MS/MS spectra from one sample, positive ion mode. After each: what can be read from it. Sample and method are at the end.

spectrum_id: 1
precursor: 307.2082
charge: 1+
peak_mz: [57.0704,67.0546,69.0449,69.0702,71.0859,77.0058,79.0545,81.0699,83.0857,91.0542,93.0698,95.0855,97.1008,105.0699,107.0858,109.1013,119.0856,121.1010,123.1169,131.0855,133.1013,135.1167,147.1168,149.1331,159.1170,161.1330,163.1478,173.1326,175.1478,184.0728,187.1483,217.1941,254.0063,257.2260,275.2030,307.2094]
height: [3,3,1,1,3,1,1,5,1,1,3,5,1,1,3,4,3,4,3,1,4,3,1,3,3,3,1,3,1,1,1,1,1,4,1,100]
By mass alone: 173.1326 C13H17+, 163.1478 C12H19+, 161.1330 C12H17+, 159.1170 C12H15+, 149.1331 C11H17+, 147.1168 C11H15+, 135.1167 C10H15+, 133.1013 C10H13+, 131.0855 C10H11+, 123.1169 C9H15+, 121.1010 C9H13+, 119.0856 C9H11+, 109.1013 C8H13+, 107.0858 C8H11+, 105.0699 C8H9+, 97.1008 C7H13+, 95.0855 C7H11+, 93.0698 C7H9+, 91.0542 C7H7+, 83.0857 C6H11+, 81.0699 C6H9+, 79.0545 C6H7+, 71.0859 C5H11+, 69.0702 C5H9+, 69.0449 C3H5N2+, 67.0546 C5H7+, 57.0704 C4H9+. Possible markers: 91.0542 (benzyl or tropylium). Observed at 386 s.

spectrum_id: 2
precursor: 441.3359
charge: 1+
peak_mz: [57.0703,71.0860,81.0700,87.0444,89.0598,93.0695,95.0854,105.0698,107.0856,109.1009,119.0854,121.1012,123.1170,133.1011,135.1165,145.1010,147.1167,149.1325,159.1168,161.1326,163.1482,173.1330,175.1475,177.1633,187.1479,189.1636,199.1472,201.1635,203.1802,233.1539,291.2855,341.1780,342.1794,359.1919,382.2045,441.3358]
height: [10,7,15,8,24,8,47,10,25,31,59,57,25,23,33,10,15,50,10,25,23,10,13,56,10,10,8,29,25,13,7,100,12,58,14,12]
Likely formula C29H44O3 ([M+H]+, ion C29H45O3+). Observed at 398 s.
Peak formulas, by exact mass: 441.3358 C29H45O3+ precursor | 233.1539 C15H21O2+ | 203.1802 C15H23+ | 201.1635 C15H21+ | 199.1472 C15H19+ | 189.1636 C14H21+ | 187.1479 C14H19+ | 177.1633 C13H21+ | 175.1475 C13H19+ | 173.1330 C13H17+ | 163.1482 C12H19+ | 161.1326 C12H17+ | 159.1168 C12H15+ | 149.1325 C11H17+ | 147.1167 C11H15+ | 145.1010 C11H13+ | 135.1165 C10H15+ | 133.1011 C10H13+ | 123.1170 C9H15+ | 121.1012 C9H13+ | 119.0854 C9H11+ | 109.1009 C8H13+ | 107.0856 C8H11+ | 105.0698 C8H9+ | 95.0854 C7H11+ | 93.0695 C7H9+ | 87.0444 C4H7O2+ | 81.0700 C6H9+ | 71.0860 C5H11+ | 57.0703 C4H9+

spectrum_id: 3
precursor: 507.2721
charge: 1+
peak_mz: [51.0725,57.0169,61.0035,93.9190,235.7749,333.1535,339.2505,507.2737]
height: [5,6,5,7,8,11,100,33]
Tentative composition C29H40NaO6+. This ion alone may not settle the call. Observed at 451 s.

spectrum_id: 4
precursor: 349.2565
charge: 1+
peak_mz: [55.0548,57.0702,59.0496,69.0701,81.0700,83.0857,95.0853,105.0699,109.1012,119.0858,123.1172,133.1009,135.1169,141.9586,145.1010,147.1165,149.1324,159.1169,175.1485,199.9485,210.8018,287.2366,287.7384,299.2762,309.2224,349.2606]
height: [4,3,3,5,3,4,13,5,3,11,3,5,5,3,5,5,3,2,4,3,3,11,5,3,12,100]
By mass alone: 159.1169 C12H15+, 149.1324 C11H17+, 147.1165 C11H15+, 145.1010 C11H13+, 135.1169 C10H15+, 133.1009 C10H13+, 123.1172 C9H15+, 119.0858 C9H11+, 109.1012 C8H13+, 105.0699 C8H9+, 95.0853 C7H11+, 83.0857 C6H11+, 81.0700 C6H9+, 69.0701 C5H9+, 59.0496 C3H7O+, 57.0702 C4H9+, 55.0548 C4H7+. Observed at 445 s.

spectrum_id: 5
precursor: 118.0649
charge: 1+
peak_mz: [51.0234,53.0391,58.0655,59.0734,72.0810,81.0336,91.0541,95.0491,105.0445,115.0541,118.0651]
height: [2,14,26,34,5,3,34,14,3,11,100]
Composition C8H8N+; not identified further. Observed at 396 s.

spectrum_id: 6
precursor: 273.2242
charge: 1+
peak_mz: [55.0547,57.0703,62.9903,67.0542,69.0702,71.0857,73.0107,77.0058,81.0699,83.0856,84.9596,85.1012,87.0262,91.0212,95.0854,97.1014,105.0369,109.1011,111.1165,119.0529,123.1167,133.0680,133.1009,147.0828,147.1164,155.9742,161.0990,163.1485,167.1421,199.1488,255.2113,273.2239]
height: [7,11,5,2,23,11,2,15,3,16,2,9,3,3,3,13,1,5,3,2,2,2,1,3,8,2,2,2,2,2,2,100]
Ranked ion formulas (unconfirmed): C16H33OS+ 0.63. The first would be C16H32OS as [M+H]+. If C16H33OS+: fragment formulas: 167.1421 C11H19O+, 161.0990 C8H17OS+, 133.0680 C6H13OS+, 123.1167 C9H15+, 119.0529 C5H11OS+, 111.1165 C8H15+, 109.1011 C8H13+, 105.0369 C4H9OS+, 97.1014 C7H13+, 95.0854 C7H11+, 91.0212 C3H7OS+, 87.0262 C4H7S+, 85.1012 C6H13+, 83.0856 C6H11+, 81.0699 C6H9+, 77.0058 C2H5OS+, 73.0107 C3H5S+, 71.0857 C5H11+, 69.0702 C5H9+, 67.0542 C5H7+, 62.9903 CH3OS+, 57.0703 C4H9+, 55.0547 C4H7+. Observed at 413 s.

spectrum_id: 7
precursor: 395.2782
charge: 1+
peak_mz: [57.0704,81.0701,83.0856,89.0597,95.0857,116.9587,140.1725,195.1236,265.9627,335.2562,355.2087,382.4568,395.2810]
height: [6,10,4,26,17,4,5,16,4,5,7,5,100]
Tentative composition C23H39O5+. Observed at 449 s.
Peak formulas, by exact mass: 395.2810 C23H39O5+ precursor | 195.1236 C8H19O5+ | 95.0857 C7H11+ | 83.0856 C6H11+ | 81.0701 C6H9+ | 57.0704 C4H9+

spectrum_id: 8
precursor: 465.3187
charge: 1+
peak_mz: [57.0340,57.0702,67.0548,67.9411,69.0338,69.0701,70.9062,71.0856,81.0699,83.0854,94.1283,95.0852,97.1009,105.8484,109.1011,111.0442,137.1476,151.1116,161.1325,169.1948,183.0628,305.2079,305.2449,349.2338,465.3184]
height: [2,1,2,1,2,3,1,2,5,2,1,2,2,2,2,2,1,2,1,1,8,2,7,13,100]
Tentative composition C25H46NaO6+. Observed at 450 s.
Peak formulas, by exact mass: 465.3184 C25H46NaO6+ precursor | 349.2338 C19H34NaO4+ | 305.2449 C18H34NaO2+ | 305.2079 C17H30NaO3+ | 183.0628 C7H12NaO4+ | 169.1948 C12H25+ | 161.1325 C12H17+ | 151.1116 C10H15O+ | 111.0442 C6H7O2+ | 109.1011 C8H13+ | 97.1009 C7H13+ | 95.0852 C7H11+ | 83.0854 C6H11+ | 81.0699 C6H9+ | 71.0856 C5H11+ | 69.0701 C5H9+ | 69.0338 C4H5O+ | 67.0548 C5H7+ | 57.0702 C4H9+ | 57.0340 C3H5O+

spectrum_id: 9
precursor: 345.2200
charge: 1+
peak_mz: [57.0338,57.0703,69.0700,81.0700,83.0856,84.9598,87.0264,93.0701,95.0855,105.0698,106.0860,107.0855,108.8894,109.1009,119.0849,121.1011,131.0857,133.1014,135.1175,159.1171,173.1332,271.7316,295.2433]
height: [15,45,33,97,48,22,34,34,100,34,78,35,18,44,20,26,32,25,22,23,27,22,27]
By mass alone: 159.1171 C12H15+, 133.1014 C10H13+, 131.0857 C10H11+, 121.1011 C9H13+, 109.1009 C8H13+, 107.0855 C8H11+, 106.0860 C4H12NO2+, 105.0698 C8H9+, 95.0855 C7H11+, 93.0701 C7H9+, 83.0856 C6H11+, 81.0700 C6H9+, 69.0700 C5H9+, 57.0703 C4H9+, 57.0338 C3H5O+. Ranked ion formulas (unconfirmed): C17H33N2O3S+ 0.24. Observed at 425 s.

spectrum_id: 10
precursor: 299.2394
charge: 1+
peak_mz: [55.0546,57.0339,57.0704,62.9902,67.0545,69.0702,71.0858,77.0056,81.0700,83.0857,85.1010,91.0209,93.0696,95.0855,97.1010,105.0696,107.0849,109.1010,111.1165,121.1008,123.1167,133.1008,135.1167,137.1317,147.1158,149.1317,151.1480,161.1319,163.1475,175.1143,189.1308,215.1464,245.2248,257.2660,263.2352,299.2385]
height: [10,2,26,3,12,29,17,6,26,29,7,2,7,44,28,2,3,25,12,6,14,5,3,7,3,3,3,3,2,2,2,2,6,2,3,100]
By mass alone: 151.1480 C11H19+, 123.1167 C9H15+, 111.1165 C8H15+, 109.1010 C8H13+, 97.1010 C7H13+, 95.0855 C7H11+, 93.0696 C7H9+, 85.1010 C6H13+, 83.0857 C6H11+, 81.0700 C6H9+, 71.0858 C5H11+, 69.0702 C5H9+, 67.0545 C5H7+, 57.0704 C4H9+, 57.0339 C3H5O+, 55.0546 C4H7+. Ranked ion formulas (unconfirmed): C18H35OS+ 0.09. Observed at 447 s.

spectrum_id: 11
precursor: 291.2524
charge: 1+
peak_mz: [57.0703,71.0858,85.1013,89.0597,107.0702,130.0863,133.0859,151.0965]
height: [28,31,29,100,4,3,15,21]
[M+H]+ of C16H34O4; a weak lead is 2-[2-(2-decoxyethoxy)ethoxy]ethanol, CCCCCCCCCCOCCOCCOCCO or something close to it. Likely class: Organooxygen compounds. Observed at 381 s.
Possible structures for C16H34O4 [M+H]+ (probability): 0.54 2-[2-(2-decoxyethoxy)ethoxy]ethanol, CCCCCCCCCCOCCOCCOCCO | 0.04 2-[2-(2-decan-2-yloxyethoxy)ethoxy]ethanol, CCCCCCCCC(C)OCCOCCOCCO | 0.42 not listed
Peak formulas, by exact mass: 151.0965 C6H15O4+ | 107.0702 C4H11O3+ | 85.1013 C6H13+ | 71.0858 C5H11+ | 57.0703 C4H9+

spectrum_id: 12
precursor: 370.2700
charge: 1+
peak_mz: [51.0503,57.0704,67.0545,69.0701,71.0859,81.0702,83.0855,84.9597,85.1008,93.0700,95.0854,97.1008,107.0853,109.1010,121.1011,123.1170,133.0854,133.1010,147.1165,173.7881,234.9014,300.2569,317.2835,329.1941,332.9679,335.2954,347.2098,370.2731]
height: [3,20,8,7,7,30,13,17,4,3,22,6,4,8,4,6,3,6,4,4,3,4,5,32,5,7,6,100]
By mass alone: 147.1165 C11H15+, 133.1010 C10H13+, 123.1170 C9H15+, 121.1011 C9H13+, 109.1010 C8H13+, 107.0853 C8H11+, 97.1008 C7H13+, 95.0854 C7H11+, 93.0700 C7H9+, 85.1008 C6H13+, 83.0855 C6H11+, 81.0702 C6H9+, 71.0859 C5H11+, 69.0701 C5H9+, 67.0545 C5H7+, 57.0704 C4H9+. Observed at 405 s.

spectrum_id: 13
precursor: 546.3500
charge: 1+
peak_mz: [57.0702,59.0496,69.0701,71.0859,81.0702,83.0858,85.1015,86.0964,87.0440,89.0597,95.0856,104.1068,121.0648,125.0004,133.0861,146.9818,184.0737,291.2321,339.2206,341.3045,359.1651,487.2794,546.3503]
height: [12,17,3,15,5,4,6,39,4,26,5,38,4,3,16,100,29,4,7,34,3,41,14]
Likely formula C26H54NO7P ([M+Na]+, ion C26H54NNaO7P+). Likely class: Glycerophospholipids. Observed at 407 s.
Peak formulas, by exact mass: 546.3503 C26H54NNaO7P+ precursor | 487.2794 C23H45NaO7P+ | 341.3045 C21H41O3+ | 146.9818 C2H5NaO4P+ | 121.0648 C8H9O+ | 104.1068 C5H14NO+ | 95.0856 C7H11+ | 87.0440 C4H7O2+ | 86.0964 C5H12N+ | 85.1015 C6H13+ | 83.0858 C6H11+ | 81.0702 C6H9+ | 71.0859 C5H11+ | 59.0496 C3H7O+ | 57.0702 C4H9+

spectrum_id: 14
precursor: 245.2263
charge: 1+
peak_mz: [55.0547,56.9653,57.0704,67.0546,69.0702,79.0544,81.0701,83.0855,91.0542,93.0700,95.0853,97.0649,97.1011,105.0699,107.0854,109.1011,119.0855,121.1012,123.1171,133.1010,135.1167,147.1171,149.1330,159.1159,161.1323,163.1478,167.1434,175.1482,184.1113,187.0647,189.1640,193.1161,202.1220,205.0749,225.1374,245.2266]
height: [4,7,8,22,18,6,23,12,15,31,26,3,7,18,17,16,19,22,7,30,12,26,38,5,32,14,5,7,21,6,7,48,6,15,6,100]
Composition C18H29+; not identified further. Observed at 391 s.
Possible structures for C18H30O [M+H-H2O]+ (probability): 0.44 octadeca-7,9,12,15-tetraen-6-ol, CCC=CCC=CCC=CC=CC(O)CCCCC | 0.06 octadeca-3,6,10,12-tetraen-9-ol, CCC=CCC=CCC(O)C=CC=CCCCCC | 0.04 octadeca-4,6,9,12-tetraen-3-ol, CCCCCC=CCC=CCC=CC=CC(O)CC | 0.46 not listed
Peak formulas, by exact mass: 245.2266 C18H29+ precursor | 189.1640 C14H21+ | 175.1482 C13H19+ | 163.1478 C12H19+ | 161.1323 C12H17+ | 159.1159 C12H15+ | 149.1330 C11H17+ | 147.1171 C11H15+ | 135.1167 C10H15+ | 133.1010 C10H13+ | 123.1171 C9H15+ | 121.1012 C9H13+ | 119.0855 C9H11+ | 109.1011 C8H13+ | 107.0854 C8H11+ | 105.0699 C8H9+ | 97.1011 C7H13+ | 95.0853 C7H11+ | 93.0700 C7H9+ | 91.0542 C7H7+ | 83.0855 C6H11+ | 81.0701 C6H9+ | 79.0544 C6H7+ | 69.0702 C5H9+ | 67.0546 C5H7+ | 57.0704 C4H9+ | 55.0547 C4H7+

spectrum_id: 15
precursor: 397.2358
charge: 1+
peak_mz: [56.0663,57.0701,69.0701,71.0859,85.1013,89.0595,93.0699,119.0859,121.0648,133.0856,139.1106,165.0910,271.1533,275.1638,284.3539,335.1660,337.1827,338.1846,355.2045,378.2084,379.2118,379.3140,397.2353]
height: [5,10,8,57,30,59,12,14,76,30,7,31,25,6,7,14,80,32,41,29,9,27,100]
By mass alone: 133.0856 C6H13O3+, 121.0648 C8H9O+, 119.0859 C9H11+, 93.0699 C7H9+, 89.0595 C4H9O2+, 85.1013 C6H13+, 71.0859 C5H11+, 69.0701 C5H9+, 57.0701 C4H9+. Possible markers: 133.0856 (polyethylene glycol unit), 89.0595 (polyethylene glycol unit). Observed at 417 s.

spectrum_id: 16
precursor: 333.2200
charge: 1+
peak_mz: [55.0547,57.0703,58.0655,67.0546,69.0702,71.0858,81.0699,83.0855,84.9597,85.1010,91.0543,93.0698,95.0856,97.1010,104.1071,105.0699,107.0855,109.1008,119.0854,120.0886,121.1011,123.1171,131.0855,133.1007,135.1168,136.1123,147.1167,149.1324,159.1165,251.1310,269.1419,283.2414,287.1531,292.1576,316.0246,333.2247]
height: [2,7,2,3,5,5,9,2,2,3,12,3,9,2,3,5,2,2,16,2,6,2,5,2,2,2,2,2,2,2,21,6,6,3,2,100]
By mass alone: 159.1165 C12H15+, 149.1324 C11H17+, 147.1167 C11H15+, 135.1168 C10H15+, 133.1007 C10H13+, 131.0855 C10H11+, 123.1171 C9H15+, 121.1011 C9H13+, 119.0854 C9H11+, 109.1008 C8H13+, 107.0855 C8H11+, 105.0699 C8H9+, 104.1071 C5H14NO+, 97.1010 C7H13+, 95.0856 C7H11+, 93.0698 C7H9+, 91.0543 C7H7+, 85.1010 C6H13+, 83.0855 C6H11+, 81.0699 C6H9+, 71.0858 C5H11+, 69.0702 C5H9+, 67.0546 C5H7+, 58.0655 C3H8N+, 57.0703 C4H9+, 55.0547 C4H7+. Possible markers: 91.0543 (benzyl or tropylium). Observed at 414 s.

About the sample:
Organism or sample type: Mus musculus
Mass spectrometer: Q Exactive
Sample metadata: health: healthy; extract: methanol-water (4:1); strain: C57BL/6N; method: C18 reverse phase, positive mode, Q Exactive; treatment: control (no sleep deprivation); material: serum
Data set: ONR Primary - plasma
Accession: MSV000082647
